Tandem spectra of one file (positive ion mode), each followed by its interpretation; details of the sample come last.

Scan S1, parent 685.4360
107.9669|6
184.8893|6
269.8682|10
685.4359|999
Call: Likely siloxane background ion. A better scan would help confirm this. Estimated probability 0.93. Retention 439 s.

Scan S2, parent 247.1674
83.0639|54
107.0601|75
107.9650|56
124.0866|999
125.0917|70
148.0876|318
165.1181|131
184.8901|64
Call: The ion is C12H19N6+. A better scan would help confirm this. Estimated probability 0.98. Retention 441 s.
Annotated peaks: m/z 107.0601 C6H7N2+ (C6H12N4 lost); m/z 124.0866 C6H10N3+ (C6H9N3 lost); m/z 148.0876 C8H10N3+ (C4H9N3 lost)

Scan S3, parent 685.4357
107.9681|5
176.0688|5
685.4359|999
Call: Likely siloxane background ion. A better scan would help confirm this. Estimated probability 0.93. Retention 442 s.

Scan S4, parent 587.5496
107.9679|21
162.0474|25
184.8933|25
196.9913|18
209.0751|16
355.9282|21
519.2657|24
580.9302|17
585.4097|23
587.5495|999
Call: Likely inorganic or metal-containing ion. A better scan would help confirm this. Estimated probability 0.78. Retention 462 s.

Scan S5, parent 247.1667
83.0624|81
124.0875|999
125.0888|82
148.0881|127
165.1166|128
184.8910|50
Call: Ion formula probably C12H19N6+. Estimated probability 0.74. Retention 481 s.
Annotated peaks: m/z 124.0875 C6H10N3+ (C6H9N3 lost); m/z 148.0881 C8H10N3+ (C4H9N3 lost)

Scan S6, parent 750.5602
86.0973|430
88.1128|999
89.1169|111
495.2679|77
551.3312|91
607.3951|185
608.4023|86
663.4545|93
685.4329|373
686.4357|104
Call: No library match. No formula scored well. Fragments with one fitting formula: 88.1128 C5H14N+, 86.0973 C5H12N+. Often a marker: 86.0973 (leucine or isoleucine immonium); isomers are possible. Retention 494 s.

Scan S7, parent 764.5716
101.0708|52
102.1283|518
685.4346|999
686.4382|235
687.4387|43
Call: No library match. No formula scored well. Fragments with one fitting formula: 102.1283 C6H16N+, 101.0708 C4H9N2O+. Retention 496 s.

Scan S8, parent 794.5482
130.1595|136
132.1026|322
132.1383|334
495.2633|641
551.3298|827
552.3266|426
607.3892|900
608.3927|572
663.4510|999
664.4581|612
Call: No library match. No formula scored well. Fragments with one fitting formula: 132.1026 C6H14NO2+, 130.1595 C8H20N+. Retention 507 s.

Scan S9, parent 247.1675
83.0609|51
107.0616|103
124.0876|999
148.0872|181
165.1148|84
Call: Ion formula probably C12H19N6+. Estimated probability 0.74. Retention 555 s.
Annotated peaks: m/z 83.0609 C4H7N2+ (C8H12N4 lost); m/z 107.0616 C6H7N2+ (C6H12N4 lost); m/z 124.0876 C6H10N3+ (C6H9N3 lost); m/z 148.0872 C8H10N3+ (C4H9N3 lost); m/z 165.1148 C8H13N4+ (C4H6N2 lost)

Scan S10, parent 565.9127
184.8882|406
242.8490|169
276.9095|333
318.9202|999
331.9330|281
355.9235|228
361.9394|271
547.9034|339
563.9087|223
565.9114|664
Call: Likely inorganic or metal-containing ion. Estimated probability 0.80. Retention 558 s.

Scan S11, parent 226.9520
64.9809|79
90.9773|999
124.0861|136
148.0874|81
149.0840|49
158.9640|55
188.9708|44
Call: Reads as salt cluster ion (C3HO4F3Na3+). Estimated probability 0.97. Retention 562 s.

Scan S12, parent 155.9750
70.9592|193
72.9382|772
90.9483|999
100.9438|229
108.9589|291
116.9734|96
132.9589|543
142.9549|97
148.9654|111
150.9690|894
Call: Likely inorganic or metal-containing ion. Estimated probability 0.80. Retention 569 s.

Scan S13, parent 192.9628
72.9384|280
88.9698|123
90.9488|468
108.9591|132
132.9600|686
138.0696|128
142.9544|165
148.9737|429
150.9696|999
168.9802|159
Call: Likely inorganic or metal-containing ion. Estimated probability 0.80. Retention 577 s.

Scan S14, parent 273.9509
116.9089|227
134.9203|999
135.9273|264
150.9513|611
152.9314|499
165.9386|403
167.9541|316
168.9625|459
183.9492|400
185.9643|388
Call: Likely inorganic or metal-containing ion. Estimated probability 0.80. Retention 578 s.

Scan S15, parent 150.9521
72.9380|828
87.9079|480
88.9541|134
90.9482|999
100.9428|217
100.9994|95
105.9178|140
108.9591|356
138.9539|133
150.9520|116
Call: Likely inorganic or metal-containing ion. Estimated probability 0.80. Retention 579 s.

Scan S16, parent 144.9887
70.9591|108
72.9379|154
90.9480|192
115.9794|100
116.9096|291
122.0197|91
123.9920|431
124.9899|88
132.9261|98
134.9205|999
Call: Likely inorganic or metal-containing ion. Estimated probability 0.80. Retention 584 s.

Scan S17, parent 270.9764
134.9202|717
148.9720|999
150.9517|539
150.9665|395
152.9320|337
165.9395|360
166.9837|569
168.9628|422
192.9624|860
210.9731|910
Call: Likely inorganic or metal-containing ion. Estimated probability 0.80. Retention 587 s.

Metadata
Organism or sample type: Akkermansia muciniphila
MS platform: impact HD
Extract: methanol-water (1:1)
Medium: diluted BHI
Material: bacterial culture
Strain: ATCC BAA-835
Time: 48 h
Setting: anaerobic
Treatment: reference chemical compound mix
Project: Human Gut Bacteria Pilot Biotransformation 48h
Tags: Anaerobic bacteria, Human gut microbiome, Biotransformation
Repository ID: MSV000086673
